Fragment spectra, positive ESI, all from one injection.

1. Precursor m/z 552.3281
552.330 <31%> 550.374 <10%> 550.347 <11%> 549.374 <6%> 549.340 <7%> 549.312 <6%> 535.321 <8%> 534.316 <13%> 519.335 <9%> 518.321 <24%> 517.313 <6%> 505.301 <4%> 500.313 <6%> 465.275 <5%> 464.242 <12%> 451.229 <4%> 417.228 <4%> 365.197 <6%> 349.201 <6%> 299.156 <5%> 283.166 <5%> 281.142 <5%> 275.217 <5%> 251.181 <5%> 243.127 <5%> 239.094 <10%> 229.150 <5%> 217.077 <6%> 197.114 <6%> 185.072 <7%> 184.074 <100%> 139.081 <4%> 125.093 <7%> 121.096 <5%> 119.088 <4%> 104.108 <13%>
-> Ion formula probably C26H51NO9P+. This scan alone may not settle the call. Confidence 0.81. Retention 304 s.
Peaks: 104.108 C5H14NO+; 184.074 C5H15NO4P+; 251.181 C19H23+; 283.166 C12H28O5P+; 464.242 C21H39NO8P+ (loss of C5H12O); 534.316 C26H49NO8P+ (loss of H2O); 552.330 precursor

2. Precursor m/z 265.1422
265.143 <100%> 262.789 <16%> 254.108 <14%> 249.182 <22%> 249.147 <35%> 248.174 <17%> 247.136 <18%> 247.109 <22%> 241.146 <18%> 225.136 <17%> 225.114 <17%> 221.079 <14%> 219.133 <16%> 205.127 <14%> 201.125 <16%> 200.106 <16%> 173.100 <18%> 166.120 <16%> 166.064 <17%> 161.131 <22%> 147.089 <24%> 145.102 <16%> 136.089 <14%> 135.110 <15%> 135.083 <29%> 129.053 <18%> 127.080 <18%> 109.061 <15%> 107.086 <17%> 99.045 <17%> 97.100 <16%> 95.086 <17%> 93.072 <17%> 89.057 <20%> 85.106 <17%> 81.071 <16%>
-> The ion is C15H21O4+. This scan alone may not settle the call. Retention 304 s.

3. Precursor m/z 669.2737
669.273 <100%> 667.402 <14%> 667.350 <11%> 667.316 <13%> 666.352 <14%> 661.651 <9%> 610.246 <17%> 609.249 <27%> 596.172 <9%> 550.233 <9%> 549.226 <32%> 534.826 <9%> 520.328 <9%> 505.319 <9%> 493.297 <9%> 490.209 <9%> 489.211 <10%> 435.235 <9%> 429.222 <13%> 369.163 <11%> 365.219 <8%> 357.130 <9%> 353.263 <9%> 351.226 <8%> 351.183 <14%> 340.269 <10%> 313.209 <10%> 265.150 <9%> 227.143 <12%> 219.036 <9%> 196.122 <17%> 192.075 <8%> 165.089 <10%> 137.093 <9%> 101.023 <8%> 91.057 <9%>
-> Ion formula probably C30H46NaO15+. Retention 305 s.

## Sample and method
Listed for the study as a whole: Homo sapiens, environmental samples
MS platform: maXis
Preparation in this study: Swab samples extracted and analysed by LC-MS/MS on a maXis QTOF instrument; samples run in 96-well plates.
Material: house wall surface
Study: Amazon skin and environmental samples
MassIVE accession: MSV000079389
